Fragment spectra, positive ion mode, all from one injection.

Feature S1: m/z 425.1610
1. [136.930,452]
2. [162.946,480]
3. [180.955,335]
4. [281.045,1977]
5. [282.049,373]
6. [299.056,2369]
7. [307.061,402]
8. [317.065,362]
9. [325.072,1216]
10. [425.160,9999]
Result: Reads as metal adduct ion. (p = 0.51). It comes off at 272 s.

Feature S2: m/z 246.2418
1. [70.064,537]
2. [88.074,1269]
3. [102.090,876]
4. [106.087,1119]
5. [202.219,368]
6. [207.033,368]
7. [228.231,3115] = C14H30NO+ (loss of H2O)
8. [229.232,285]
9. [246.242,9999] = C14H32NO2+ precursor
Result: Ion formula probably C14H32NO2+. This scan alone may not settle the call. (p = 0.68). It comes off at 282 s.

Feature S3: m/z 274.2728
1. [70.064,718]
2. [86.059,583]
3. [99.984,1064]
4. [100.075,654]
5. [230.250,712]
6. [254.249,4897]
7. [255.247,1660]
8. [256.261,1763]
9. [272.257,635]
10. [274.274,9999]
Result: Precursor loses H2O to 256.261. No formula scored well. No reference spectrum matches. It comes off at 329 s.

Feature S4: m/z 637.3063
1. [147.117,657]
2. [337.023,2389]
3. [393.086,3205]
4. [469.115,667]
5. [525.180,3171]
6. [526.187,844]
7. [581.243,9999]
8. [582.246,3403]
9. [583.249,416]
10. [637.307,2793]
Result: Ion formula probably C33H51O8P2+. It comes off at 494 s.

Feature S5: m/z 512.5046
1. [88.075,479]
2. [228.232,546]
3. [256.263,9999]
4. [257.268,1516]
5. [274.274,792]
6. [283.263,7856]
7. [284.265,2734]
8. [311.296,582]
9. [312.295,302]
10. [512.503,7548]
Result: The ion is C32H66NO3+. This scan alone may not settle the call. It comes off at 552 s.

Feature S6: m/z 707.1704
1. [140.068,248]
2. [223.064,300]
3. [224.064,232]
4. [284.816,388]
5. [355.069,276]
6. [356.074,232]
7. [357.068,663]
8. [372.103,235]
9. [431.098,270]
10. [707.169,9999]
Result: Reads as siloxane background ion. This scan alone may not settle the call. (p = 0.93). It comes off at 568 s.

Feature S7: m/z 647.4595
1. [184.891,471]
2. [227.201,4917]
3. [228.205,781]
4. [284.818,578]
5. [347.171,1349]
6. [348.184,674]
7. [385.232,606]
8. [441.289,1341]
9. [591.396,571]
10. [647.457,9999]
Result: The ion is C42H64O3P+. This scan alone may not settle the call. It comes off at 596 s.

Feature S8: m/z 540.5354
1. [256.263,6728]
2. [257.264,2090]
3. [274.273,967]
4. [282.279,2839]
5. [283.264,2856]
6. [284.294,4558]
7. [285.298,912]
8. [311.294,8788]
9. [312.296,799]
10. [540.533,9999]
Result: The ion is C34H70NO3+. This scan alone may not settle the call. It comes off at 604 s.

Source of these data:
Source given for the study: Marine Sediment
Mass spectrometer: impact
Method: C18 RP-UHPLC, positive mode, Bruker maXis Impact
Extract: 50% methanol
Material: marine reef sediment
Project: SEED Sediment Samples Dec 2018
